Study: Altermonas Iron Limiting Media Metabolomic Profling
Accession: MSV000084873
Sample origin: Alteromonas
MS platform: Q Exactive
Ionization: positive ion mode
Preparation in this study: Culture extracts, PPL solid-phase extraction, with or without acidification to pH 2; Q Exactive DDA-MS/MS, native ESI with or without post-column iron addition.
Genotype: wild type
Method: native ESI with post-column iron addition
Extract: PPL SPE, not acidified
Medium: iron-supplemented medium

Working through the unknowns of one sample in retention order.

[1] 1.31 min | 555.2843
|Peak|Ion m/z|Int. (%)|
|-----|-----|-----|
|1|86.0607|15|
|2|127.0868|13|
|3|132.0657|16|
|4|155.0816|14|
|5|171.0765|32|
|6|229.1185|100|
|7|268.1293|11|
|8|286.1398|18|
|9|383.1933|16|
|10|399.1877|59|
By mass alone: 171.0765 C7H11N2O3+, 155.0816 C7H11N2O2+, 132.0657 C5H10NO3+, 127.0868 C6H11N2O+, 86.0607 C4H8NO+. Formula candidates: C26H43N4O7S+ (100% of fragment height).

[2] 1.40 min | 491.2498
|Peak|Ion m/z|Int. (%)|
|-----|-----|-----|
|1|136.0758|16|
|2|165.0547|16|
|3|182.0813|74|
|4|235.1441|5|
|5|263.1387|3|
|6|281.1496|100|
By mass alone: 136.0758 C8H10NO+. Often a marker: 136.0758 (tyrosine immonium); isomers are possible. Formula candidates: C24H35N4O7+ (100% of fragment height).

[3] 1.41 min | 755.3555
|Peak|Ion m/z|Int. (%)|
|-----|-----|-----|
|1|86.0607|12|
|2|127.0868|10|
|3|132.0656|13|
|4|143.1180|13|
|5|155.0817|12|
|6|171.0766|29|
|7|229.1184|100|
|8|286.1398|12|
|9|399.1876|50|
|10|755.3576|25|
By mass alone: 171.0766 C7H11N2O3+, 155.0817 C7H11N2O2+, 143.1180 C7H15N2O+, 132.0656 C5H10NO3+, 127.0868 C6H11N2O+, 86.0607 C4H8NO+. Formula candidates: C31H55N4O17+ (100% of fragment height).

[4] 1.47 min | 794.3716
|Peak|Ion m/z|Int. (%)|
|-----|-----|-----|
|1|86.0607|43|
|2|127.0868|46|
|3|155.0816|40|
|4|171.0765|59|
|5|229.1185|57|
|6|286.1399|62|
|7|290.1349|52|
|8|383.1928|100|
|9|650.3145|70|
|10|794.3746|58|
By mass alone: 171.0765 C7H11N2O3+, 155.0816 C7H11N2O2+, 127.0868 C6H11N2O+, 86.0607 C4H8NO+.

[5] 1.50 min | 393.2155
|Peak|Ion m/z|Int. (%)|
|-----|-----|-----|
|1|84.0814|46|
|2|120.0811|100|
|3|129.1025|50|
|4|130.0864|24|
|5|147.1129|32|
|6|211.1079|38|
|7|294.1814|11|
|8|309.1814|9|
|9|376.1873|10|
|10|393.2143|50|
Likely formula C19H28N4O5 ([M+H]+, ion C19H29N4O5+). Confidence 0.73.
Assigned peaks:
393.2143 precursor
376.1873 C19H26N3O5+ loss of NH3
309.1814 C16H25N2O4+ loss of C3H4N2O
294.1814 C15H24N3O3+ loss of C4H5NO2
211.1079 C10H15N2O3+
147.1129 C6H15N2O2+
130.0864 C6H12NO2+
129.1025 C6H13N2O+
120.0811 C8H10N+
84.0814 C5H10N+

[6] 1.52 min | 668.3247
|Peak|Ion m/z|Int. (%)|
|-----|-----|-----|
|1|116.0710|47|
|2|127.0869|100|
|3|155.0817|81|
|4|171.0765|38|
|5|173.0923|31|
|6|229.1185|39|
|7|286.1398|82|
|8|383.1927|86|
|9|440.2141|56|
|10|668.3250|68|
By mass alone: 173.0923 C7H13N2O3+, 171.0765 C7H11N2O3+, 155.0817 C7H11N2O2+, 127.0869 C6H11N2O+, 116.0710 C5H10NO2+. Formula candidates: C28H50N3O15+ (96% of fragment height).

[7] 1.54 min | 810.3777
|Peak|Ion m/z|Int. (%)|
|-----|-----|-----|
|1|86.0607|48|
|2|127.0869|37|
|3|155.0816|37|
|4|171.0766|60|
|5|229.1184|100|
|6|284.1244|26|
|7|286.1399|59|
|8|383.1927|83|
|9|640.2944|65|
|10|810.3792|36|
By mass alone: 171.0766 C7H11N2O3+, 155.0816 C7H11N2O2+, 127.0869 C6H11N2O+, 86.0607 C4H8NO+.

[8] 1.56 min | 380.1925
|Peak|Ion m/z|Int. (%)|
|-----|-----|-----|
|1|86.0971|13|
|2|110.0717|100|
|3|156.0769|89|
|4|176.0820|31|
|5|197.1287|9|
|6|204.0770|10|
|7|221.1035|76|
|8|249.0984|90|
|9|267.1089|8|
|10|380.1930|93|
Ion formula probably C17H26N5O5+. Confidence 0.80.
Assigned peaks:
380.1930 precursor
267.1089 C11H15N4O4+
249.0984 C11H13N4O3+
221.1035 C10H13N4O2+
204.0770 C10H10N3O2+
197.1287 C10H17N2O2+
176.0820 C9H10N3O+
156.0769 C6H10N3O2+
110.0717 C5H8N3+
86.0971 C5H12N+

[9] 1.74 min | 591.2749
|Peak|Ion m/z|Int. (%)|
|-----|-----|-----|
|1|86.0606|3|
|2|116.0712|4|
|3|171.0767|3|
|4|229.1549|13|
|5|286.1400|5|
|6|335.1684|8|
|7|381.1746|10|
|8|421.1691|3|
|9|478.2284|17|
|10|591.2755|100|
Likely formula C25H40N6O9 ([M+Na]+, ion C25H40N6NaO9+). Another ion of the same compound would help confirm this. Confidence 0.85.
Assigned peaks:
591.2755 precursor
286.1400 C12H20N3O5+
229.1549 C11H21N2O3+
171.0767 C7H11N2O3+
116.0712 C5H10NO2+
86.0606 C4H8NO+

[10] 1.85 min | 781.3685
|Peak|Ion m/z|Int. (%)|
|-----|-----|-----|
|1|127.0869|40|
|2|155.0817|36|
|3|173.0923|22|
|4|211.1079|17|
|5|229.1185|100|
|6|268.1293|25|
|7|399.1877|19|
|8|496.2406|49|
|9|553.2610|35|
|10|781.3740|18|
By mass alone: 173.0923 C7H13N2O3+, 155.0817 C7H11N2O2+, 127.0869 C6H11N2O+.

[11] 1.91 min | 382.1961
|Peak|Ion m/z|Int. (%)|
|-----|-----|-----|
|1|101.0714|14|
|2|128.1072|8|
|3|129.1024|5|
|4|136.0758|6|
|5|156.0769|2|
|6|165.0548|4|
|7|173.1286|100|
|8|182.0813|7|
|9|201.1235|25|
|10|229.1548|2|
By mass alone: 173.1286 C8H17N2O2+, 136.0758 C8H10NO+, 129.1024 C6H13N2O+, 128.1072 C7H14NO+, 101.0714 C4H9N2O+. Formula candidates: C18H28N3O6+ (100% of fragment height).

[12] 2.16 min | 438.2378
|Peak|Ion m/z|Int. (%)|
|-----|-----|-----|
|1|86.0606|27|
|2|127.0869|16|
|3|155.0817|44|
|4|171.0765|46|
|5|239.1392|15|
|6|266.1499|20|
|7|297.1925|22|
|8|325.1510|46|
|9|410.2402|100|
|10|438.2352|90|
By mass alone: 171.0765 C7H11N2O3+, 155.0817 C7H11N2O2+, 127.0869 C6H11N2O+, 86.0606 C4H8NO+.

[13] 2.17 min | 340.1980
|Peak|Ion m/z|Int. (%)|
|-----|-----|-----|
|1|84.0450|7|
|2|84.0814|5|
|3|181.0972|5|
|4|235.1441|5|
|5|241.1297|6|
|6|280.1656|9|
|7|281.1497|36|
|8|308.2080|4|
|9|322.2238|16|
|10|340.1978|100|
Ion formula probably C15H26N5O4+. Confidence 0.86.
Assigned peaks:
340.1978 precursor
281.1497 C14H21N2O4+ loss of CH5N3
280.1656 C14H22N3O3+ loss of CH4N2O
241.1297 C10H17N4O3+ loss of C5H9NO
235.1441 C13H19N2O2+
181.0972 C9H13N2O2+
84.0814 C5H10N+
84.0450 C4H6NO+

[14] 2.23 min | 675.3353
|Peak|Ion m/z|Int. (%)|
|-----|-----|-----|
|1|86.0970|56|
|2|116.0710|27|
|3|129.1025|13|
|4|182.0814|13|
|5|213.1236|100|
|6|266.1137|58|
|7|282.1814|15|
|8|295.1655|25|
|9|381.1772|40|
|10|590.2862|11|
By mass alone: 129.1025 C6H13N2O+, 116.0710 C5H10NO2+, 86.0970 C5H12N+. Often a marker: 86.0970 (leucine or isoleucine immonium); isomers are possible. Formula candidates: C32H47N6O10+ (100% of fragment height).

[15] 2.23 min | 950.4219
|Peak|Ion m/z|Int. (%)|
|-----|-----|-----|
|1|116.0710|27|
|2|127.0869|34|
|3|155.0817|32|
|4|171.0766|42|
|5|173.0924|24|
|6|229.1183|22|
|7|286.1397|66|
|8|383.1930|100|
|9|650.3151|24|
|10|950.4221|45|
By mass alone: 173.0924 C7H13N2O3+, 171.0766 C7H11N2O3+, 155.0817 C7H11N2O2+, 127.0869 C6H11N2O+, 116.0710 C5H10NO2+.
